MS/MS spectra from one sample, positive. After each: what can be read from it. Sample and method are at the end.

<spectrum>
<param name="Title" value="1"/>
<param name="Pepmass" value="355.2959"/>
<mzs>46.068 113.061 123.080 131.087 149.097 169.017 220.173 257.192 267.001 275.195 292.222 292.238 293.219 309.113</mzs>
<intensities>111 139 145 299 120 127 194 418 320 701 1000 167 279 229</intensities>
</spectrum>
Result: Tentative composition C20H39N2O3+. Another ion of the same compound would help confirm this. Some main peaks are unassigned, so the spectrum may be mixed. Retention 5.3 min.

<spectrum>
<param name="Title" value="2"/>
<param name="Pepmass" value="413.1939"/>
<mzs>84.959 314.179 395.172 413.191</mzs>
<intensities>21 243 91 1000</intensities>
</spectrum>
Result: Tentative composition C22H30NaO6+. Another ion of the same compound would help confirm this. Retention 5.0 min.

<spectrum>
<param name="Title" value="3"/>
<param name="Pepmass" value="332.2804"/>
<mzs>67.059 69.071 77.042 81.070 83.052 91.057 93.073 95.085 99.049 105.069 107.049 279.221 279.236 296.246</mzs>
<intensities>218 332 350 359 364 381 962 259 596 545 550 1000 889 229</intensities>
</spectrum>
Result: Composition C18H38NO4+; not identified further. A better scan would help confirm this. Retention 4.9 min.

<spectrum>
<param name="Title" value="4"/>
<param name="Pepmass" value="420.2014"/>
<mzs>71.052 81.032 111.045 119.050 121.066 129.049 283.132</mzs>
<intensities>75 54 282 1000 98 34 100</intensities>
<label>"" "C5H5O+" "C6H7O2+" "C8H7O+" "C8H9O+" "" "C18H19O3+"</label>
</spectrum>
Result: C22H30NO7+; most likely C22H26O7 as [M+NH4]+. No structure assigned. A better scan would help confirm this. (p = 0.78). Retention 5.3 min.

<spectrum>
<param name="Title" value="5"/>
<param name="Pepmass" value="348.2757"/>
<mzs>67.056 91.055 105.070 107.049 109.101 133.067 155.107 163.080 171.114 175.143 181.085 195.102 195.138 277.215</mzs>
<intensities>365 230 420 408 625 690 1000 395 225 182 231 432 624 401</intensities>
<label>"C5H7+" "C7H7+" "C8H9+" "C7H7O+" "C8H13+" "" "C9H15O2+" "" "" "" "C10H13O3+" "" "" "C18H29O2+"</label>
</spectrum>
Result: Tentative composition C18H38NO5+. (p = 0.58). Retention 5.2 min.

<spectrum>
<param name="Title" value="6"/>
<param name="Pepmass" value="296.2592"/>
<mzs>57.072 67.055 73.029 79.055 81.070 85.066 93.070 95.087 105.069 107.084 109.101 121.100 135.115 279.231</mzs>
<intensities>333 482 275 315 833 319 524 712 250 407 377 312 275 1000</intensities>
<label>"" "C5H7+" "C3H5O2+" "C6H7+" "C6H9+" "C5H9O+" "C7H9+" "C7H11+" "C8H9+" "" "C8H13+" "" "" "C18H31O2+"</label>
</spectrum>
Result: Tentative composition C18H34NO2+. (p = 0.90). Retention 5.0 min.

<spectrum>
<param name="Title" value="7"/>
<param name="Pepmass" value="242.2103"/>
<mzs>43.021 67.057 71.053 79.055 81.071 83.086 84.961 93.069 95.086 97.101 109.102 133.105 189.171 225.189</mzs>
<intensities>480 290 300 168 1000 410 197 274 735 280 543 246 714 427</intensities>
<label>"" "" "" "C6H7+" "C6H9+" "C6H11+" "" "C7H9+" "C7H11+" "C7H13+" "C8H13+" "" "" ""</label>
</spectrum>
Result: Tentative composition C14H28NO2+. (p = 0.84). Retention 5.2 min.

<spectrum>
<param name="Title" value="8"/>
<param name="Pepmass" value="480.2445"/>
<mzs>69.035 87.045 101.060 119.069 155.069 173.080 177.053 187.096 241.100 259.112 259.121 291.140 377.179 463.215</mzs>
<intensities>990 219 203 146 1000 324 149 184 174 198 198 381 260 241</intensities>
<label>"C4H5O+" "C4H7O2+" "C5H9O2+" "C5H11O3+" "" "" "" "C9H15O4+" "" "C19H15O+" "" "" "C17H29O9+" "C21H35O11+"</label>
</spectrum>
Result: C21H38NO11+; most likely C21H34O11 as [M+NH4]+. No structure assigned. Class: Carboxylic acids and derivatives. (p = 0.95). Retention 4.7 min.
Candidates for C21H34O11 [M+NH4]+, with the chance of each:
- COC(=O)CC(C)OC(=O)CC(C)OC(=O)CC(C)OC(=O)CC(C)OC(=O)CC(C)O (in silico) (0.20)
- other (0.80)

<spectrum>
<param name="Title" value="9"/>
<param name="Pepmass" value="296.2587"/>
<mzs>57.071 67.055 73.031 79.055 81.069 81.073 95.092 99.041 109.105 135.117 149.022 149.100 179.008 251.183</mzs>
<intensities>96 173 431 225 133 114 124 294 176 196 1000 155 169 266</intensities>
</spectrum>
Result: Tentative composition C18H34NO2+. Some main peaks are unassigned, so the spectrum may be mixed. Retention 4.8 min.

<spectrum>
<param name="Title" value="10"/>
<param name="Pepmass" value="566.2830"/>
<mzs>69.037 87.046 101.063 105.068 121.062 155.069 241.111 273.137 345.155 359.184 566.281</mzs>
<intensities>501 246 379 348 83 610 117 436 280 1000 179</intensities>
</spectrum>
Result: Composition C25H44NO13+; not identified further. A better scan would help confirm this. Retention 5.0 min.

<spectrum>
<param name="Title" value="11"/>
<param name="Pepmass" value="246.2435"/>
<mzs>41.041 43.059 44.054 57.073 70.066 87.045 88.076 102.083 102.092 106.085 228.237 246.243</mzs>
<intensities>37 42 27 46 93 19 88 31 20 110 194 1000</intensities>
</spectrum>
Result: Composition C14H32NO2+; not identified further. A better scan would help confirm this. Retention 4.9 min.

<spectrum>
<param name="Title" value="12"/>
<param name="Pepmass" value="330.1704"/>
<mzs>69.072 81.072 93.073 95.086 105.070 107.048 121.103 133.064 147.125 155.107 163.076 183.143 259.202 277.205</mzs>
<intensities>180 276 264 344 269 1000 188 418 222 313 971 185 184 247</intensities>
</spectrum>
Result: Composition C19H24NO4+; not identified further. Retention 5.4 min.

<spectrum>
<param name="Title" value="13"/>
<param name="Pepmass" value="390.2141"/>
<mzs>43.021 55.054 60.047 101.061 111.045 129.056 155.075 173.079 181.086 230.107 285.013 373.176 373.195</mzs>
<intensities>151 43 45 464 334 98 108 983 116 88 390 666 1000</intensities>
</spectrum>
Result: Composition C18H32NO8+; not identified further. A better scan would help confirm this. Retention 4.7 min.

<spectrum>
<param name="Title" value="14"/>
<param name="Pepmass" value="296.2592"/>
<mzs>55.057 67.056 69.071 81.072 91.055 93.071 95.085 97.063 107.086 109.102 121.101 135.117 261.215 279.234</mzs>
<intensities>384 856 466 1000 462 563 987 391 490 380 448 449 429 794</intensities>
<label>"" "" "C5H9+" "" "C7H7+" "C7H9+" "C7H11+" "" "C8H11+" "C8H13+" "C9H13+" "C10H15+" "" "C18H31O2+"</label>
</spectrum>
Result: Composition C18H34NO2+; not identified further. (p = 0.98). Retention 5.4 min.

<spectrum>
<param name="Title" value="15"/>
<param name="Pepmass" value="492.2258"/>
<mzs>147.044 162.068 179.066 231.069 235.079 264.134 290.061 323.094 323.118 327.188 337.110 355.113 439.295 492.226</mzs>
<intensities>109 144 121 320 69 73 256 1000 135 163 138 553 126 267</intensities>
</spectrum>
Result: Composition C25H34NO9+; not identified further. Some main peaks are unassigned, so the spectrum may be mixed. Retention 4.8 min.

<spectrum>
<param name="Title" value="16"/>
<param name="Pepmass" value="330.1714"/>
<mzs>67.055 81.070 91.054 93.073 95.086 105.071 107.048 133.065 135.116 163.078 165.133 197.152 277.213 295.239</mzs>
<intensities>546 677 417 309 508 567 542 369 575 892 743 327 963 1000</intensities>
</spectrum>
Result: Composition C19H24NO4+; not identified further. A better scan would help confirm this. Some main peaks are unassigned, so the spectrum may be mixed. Retention 5.4 min.

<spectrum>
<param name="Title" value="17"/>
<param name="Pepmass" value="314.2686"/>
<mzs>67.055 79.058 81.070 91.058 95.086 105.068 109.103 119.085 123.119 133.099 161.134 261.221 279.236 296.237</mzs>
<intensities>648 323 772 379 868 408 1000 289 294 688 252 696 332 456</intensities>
<label>"C5H7+" "" "C6H9+" "" "C7H11+" "" "C8H13+" "C9H11+" "" "" "C12H17+" "C18H29O+" "" ""</label>
</spectrum>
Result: Tentatively the lipid FA 18:2;O (C18H32O3, [M+NH4]+). (p = 0.61). Retention 5.3 min.

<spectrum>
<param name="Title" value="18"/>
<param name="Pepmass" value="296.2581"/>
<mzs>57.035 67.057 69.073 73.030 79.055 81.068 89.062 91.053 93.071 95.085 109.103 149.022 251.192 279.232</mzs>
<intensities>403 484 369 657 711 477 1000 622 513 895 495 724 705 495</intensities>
<label>"C3H5O+" "" "" "C3H5O2+" "C6H7+" "" "" "C7H7+" "C7H9+" "C7H11+" "C8H13+" "" "" "C18H31O2+"</label>
</spectrum>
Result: Composition C18H34NO2+; not identified further. (p = 0.99). Retention 4.9 min.

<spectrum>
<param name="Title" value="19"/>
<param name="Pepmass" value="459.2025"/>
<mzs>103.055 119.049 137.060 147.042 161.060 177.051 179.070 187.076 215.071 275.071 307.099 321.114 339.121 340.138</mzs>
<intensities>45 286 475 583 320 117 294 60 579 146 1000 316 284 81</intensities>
<label>"C8H7+" "C8H7O+" "C8H9O2+" "" "C10H9O2+" "" "C10H11O3+" "C12H11O2+" "C13H11O3+" "" "" "" "C20H19O5+" ""</label>
</spectrum>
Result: Tentative composition C25H31O8+. Another ion of the same compound would help confirm this. (p = 0.82). Retention 5.0 min.

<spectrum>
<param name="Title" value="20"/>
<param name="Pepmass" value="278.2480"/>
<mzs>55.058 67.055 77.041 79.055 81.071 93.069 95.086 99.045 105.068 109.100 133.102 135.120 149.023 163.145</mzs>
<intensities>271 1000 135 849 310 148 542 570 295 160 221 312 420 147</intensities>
<label>"" "C5H7+" "" "C6H7+" "C6H9+" "C7H9+" "C7H11+" "" "" "" "C10H13+" "" "" ""</label>
</spectrum>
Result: Composition C18H32NO+; not identified further. A better scan would help confirm this. (p = 0.96). Retention 5.3 min.

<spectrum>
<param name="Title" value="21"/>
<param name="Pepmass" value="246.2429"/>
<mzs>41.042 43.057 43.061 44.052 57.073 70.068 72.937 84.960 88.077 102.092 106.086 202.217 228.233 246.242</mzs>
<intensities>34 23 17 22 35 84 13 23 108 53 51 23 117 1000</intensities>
<label>"" "" "" "" "" "" "" "" "C4H10NO+" "C5H12NO+" "C4H12NO2+" "C12H28NO+" "C14H30NO+" "precursor"</label>
</spectrum>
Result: Composition C14H32NO2+; not identified further. A better scan would help confirm this. (p = 0.98). Retention 4.8 min.
Candidates, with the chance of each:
- 2-[decyl(2-hydroxyethyl)amino]ethanol, CCCCCCCCCCN(CCO)CCO as [M+H]+ (0.47)
- Myristic acid, CCCCCCCCCCCCCC(=O)O as [M+NH4]+ (0.15)
- 2-[2-hydroxyethyl(8-methylnonyl)amino]ethanol, CC(C)CCCCCCCN(CCO)CCO as [M+H]+ (0.03)
- other (0.35)

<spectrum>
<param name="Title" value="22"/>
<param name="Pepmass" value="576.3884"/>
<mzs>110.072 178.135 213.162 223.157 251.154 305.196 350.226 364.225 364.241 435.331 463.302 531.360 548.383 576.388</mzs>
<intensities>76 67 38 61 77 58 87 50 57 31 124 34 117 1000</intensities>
<label>"C5H8N3+" "C10H16N3+" "C11H21N2O2+" "" "C17H19N2+" "" "" "C19H30N3O4+" "" "" "C23H39N6O4+" "" "" "precursor"</label>
</spectrum>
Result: Tentative composition C29H50N7O5+. A better scan would help confirm this. (p = 0.86). Retention 4.9 min.

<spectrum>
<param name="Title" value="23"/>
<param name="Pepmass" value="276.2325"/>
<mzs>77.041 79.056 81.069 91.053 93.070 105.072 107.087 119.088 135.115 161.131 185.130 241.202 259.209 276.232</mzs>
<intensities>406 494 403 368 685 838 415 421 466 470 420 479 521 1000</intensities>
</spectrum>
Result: Tentative composition C18H30NO+. Retention 4.6 min.

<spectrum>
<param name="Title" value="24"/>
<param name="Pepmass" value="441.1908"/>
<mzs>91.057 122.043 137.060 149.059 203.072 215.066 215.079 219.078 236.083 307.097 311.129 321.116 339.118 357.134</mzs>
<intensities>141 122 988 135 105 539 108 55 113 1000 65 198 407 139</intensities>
<label>"" "" "C8H9O2+" "C9H9O2+" "C12H11O3+" "" "" "" "" "C19H15O4+" "C19H19O4+" "C20H17O4+" "" "C20H21O6+"</label>
</spectrum>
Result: C25H29O7+; most likely C25H28O7 as [M+H]+. No structure assigned. (p = 0.85). Retention 5.0 min.
Candidates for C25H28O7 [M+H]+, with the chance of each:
- COc1cc(C2Oc3c(OC)cc(C=CC=O)cc3C2COC(=O)CC(C)C)ccc1O (0.47)
- other (0.53)

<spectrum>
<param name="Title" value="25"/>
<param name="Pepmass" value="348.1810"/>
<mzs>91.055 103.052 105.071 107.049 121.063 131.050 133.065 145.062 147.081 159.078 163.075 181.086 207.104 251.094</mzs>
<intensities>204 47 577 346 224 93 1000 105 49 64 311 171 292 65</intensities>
<label>"C7H7+" "" "C8H9+" "C7H7O+" "" "C9H7O+" "C9H9O+" "" "C10H11O+" "" "C10H11O2+" "C10H13O3+" "" "C13H15O5+"</label>
</spectrum>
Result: C19H26NO5+; most likely C19H22O5 as [M+NH4]+. No structure assigned. (p = 0.74). Retention 4.8 min.
Candidates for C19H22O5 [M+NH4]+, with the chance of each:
- OCC(O)COc1ccc(Cc2ccc(OCC3CO3)cc2)cc1 (0.18)
- OCC(O)COc1ccccc1Cc1ccccc1OCC1CO1 (0.06)
- OCC(O)COc1ccccc1Cc1ccc(OCC2CO2)cc1 (0.05)
- other (0.71)

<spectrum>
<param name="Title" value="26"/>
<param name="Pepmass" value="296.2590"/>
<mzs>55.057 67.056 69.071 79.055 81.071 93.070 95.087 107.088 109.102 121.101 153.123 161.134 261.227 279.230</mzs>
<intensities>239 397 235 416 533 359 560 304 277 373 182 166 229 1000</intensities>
<label>"" "" "C5H9+" "C6H7+" "C6H9+" "C7H9+" "C7H11+" "" "C8H13+" "C9H13+" "" "C12H17+" "" ""</label>
</spectrum>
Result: Composition C18H34NO2+; not identified further. (p = 0.98). Retention 5.3 min.

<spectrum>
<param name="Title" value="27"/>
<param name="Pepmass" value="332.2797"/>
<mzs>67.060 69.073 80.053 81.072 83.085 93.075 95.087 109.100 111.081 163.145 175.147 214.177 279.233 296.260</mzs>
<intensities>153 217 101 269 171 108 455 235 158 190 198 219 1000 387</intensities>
<label>"" "" "" "" "C6H11+" "" "C7H11+" "C8H13+" "C7H11O+" "" "" "" "C18H31O2+" "C18H34NO2+"</label>
</spectrum>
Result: Tentative composition C18H38NO4+. (p = 0.83). Retention 5.2 min.

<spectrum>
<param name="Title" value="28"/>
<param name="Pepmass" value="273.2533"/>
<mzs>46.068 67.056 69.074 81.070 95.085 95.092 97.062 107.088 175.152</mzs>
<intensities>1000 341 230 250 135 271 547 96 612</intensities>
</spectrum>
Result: By mass alone: 81.070 C6H9+, 67.056 C5H7+. No formula scored well. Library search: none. Retention 5.1 min.

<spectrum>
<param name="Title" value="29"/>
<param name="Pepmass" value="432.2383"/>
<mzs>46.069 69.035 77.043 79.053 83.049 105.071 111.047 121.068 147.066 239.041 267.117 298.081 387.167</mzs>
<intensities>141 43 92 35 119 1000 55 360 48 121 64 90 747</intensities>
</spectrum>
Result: Tentative composition C24H34NO6+. A better scan would help confirm this. Retention 5.2 min.

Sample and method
Source given for the study: unidentified soil organisms
MS platform: TripleTOF 5600
Method: positive mode, TripleTOF 5600
Material: soil
Project: Nitrogen deposition soil samples
Repository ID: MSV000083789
